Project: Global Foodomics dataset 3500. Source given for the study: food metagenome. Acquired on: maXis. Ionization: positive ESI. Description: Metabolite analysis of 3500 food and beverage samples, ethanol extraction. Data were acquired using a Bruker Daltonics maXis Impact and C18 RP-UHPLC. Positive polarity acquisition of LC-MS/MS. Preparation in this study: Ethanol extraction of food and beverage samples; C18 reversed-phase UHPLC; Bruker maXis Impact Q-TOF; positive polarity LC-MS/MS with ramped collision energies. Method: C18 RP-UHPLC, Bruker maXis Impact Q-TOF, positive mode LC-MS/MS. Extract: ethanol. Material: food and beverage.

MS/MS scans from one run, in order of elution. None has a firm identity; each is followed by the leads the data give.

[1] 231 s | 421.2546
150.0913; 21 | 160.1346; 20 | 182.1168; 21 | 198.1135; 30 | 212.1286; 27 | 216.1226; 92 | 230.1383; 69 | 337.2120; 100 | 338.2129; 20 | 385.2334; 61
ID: Best ion formula, uncertain: C19H37N2O8+.
Annotated peaks: 385.2334 = C19H33N2O6+ | 337.2120 = C18H29N2O4+ | 230.1383 = C11H20NO4+ | 216.1226 = C10H18NO4+ | 212.1286 = C11H18NO3+ | 198.1135 = C10H16NO3+ | 182.1168 = C10H16NO2+ | 150.0913 = C9H12NO+
Chance of each structure for C19H36N2O8 [M+H]+: CCOC(=O)C(CC(C)C)NC(=O)C(NCC(=O)C(O)C(O)C(O)CO)C(C)C (in silico) (11%) | other (89%)

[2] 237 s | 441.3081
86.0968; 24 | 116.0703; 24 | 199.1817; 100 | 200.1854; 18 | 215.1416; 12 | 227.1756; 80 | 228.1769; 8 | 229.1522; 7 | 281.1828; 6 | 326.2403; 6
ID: Ion C22H41N4O5+, likely [M+H]+ of C22H40N4O5; structure open.
Annotated peaks: 281.1828 = C10H25N4O5+ | 227.1756 = C12H23N2O2+ | 215.1416 = C13H17N3+• | 116.0703 = C5H10NO2+ | 86.0968 = C5H12N+

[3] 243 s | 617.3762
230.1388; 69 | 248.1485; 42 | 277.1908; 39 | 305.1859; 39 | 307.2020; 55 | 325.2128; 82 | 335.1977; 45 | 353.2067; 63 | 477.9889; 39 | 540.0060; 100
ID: No formula scored well. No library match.

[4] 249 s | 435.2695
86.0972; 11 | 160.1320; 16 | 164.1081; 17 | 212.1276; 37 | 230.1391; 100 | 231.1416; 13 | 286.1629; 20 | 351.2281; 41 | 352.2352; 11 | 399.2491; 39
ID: Mass differences fit 2 H2O to 399.2491. Small ions: 86.0972 C5H12N+. No formula scored well. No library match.

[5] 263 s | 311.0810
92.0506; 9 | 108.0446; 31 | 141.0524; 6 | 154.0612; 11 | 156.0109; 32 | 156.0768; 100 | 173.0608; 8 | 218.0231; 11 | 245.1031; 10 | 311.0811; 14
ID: [M+H]+ of C12H14N4O4S, probably Sulfadimethoxine, COc1cc(NS(=O)(=O)c2ccc(N)cc2)nc(OC)n1. Likely class: Benzene and substituted derivatives.
Annotated peaks: 311.0811 = precursor | 245.1031 = C12H13N4O2+ | 218.0231 = C6H8N3O4S+ (*S(=O)(=O)Nc1cc(OC)nc(OC)n1) | 156.0768 = C6H10N3O2+ (*Nc1cc(OC)nc(OC)n1) | 156.0109 = C6H6NO2S+ (*S(=O)(=O)c1ccc(N)cc1) | 154.0612 = C6H8N3O2+ (*Nc1cc(OC)nc(OC)n1) | 108.0446 = C6H6NO+
Chance of each structure for C12H14N4O4S [M+H]+: Sulfadimethoxine, COc1cc(NS(=O)(=O)c2ccc(N)cc2)nc(OC)n1 (79%) | sulphamoprine, COc1cc(OC)nc(NS(=O)(=O)c2ccc(N)cc2)n1 (9%) | Sulfadoxine, COc1ncnc(NS(=O)(=O)c2ccc(N)cc2)c1OC (5%) | other (7%)

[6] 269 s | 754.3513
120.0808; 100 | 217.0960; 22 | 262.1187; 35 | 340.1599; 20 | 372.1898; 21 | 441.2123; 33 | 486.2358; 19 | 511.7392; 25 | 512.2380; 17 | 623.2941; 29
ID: Small ions: 120.0808 C8H10N+. No formula scored well. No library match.

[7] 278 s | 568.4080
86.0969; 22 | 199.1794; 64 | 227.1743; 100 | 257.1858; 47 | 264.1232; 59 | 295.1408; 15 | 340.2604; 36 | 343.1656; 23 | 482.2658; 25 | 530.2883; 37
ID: Best ion formula, uncertain: C29H54N5O6+.
Annotated peaks: 340.2604 = C18H34N3O3+ | 295.1408 = C13H19N4O4+ | 257.1858 = C13H25N2O3+ | 227.1743 = C12H23N2O2+ | 86.0969 = C5H12N+
Chance of each structure for C29H53N5O6 [M+H]+: CCC(C)C(N)C(=O)NC(CC(C)C)C(=O)NC(C(=O)NC(C(=O)N1CCCC1C(=O)O)C(C)CC)C(C)CC (in silico) (10%) | other (90%)

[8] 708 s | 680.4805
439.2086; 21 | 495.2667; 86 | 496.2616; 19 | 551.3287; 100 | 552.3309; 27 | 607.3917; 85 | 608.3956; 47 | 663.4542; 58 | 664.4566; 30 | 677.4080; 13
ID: [M+NH4]+ of C42H63O4P, probably Tris(2,4-di-tert-butylphenyl)phosphate, CC(C)(C)c1ccc(OP(=O)(Oc2ccc(C(C)(C)C)cc2C(C)(C)C)Oc2ccc(C(C)(C)C)cc2C(C)(C)C)c(C(C)(C)C)c1. Likely class: Organic phosphoric acids and derivatives.
Annotated peaks: 663.4542 = C42H64O4P+ | 608.3956 = C38H57O4P+• | 607.3917 = C38H56O4P+ | 551.3287 = C34H48O4P+ | 496.2616 = C29H39NO4P+ | 495.2667 = C30H40O4P+
Chance of each structure for C42H63O4P [M+NH4]+: Tris(2,4-di-tert-butylphenyl)phosphate, CC(C)(C)c1ccc(OP(=O)(Oc2ccc(C(C)(C)C)cc2C(C)(C)C)Oc2ccc(C(C)(C)C)cc2C(C)(C)C)c(C(C)(C)C)c1 (80%) | other (20%)

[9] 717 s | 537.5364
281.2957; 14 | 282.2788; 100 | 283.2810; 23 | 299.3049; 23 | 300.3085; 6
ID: Tentatively N-[2-(hexadecanoylamino)ethyl]hexadecanamide, CCCCCCCCCCCCCCCC(=O)NCCNC(=O)CCCCCCCCCCCCCCC or a related isomer (C34H68N2O2, [M+H]+). Likely class: Fatty Acyls.
Annotated peaks: 299.3049 = C18H39N2O+ | 282.2788 = C18H36NO+ | 281.2957 = C18H37N2+
Chance of each structure for C34H68N2O2 [M+H]+: N-[2-(hexadecanoylamino)ethyl]hexadecanamide, CCCCCCCCCCCCCCCC(=O)NCCNC(=O)CCCCCCCCCCCCCCC (68%) | other (32%)

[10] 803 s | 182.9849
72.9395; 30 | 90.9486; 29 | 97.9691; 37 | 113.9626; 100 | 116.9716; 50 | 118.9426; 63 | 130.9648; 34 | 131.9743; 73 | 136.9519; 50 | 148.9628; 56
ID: Reads as inorganic or metal-containing ion.
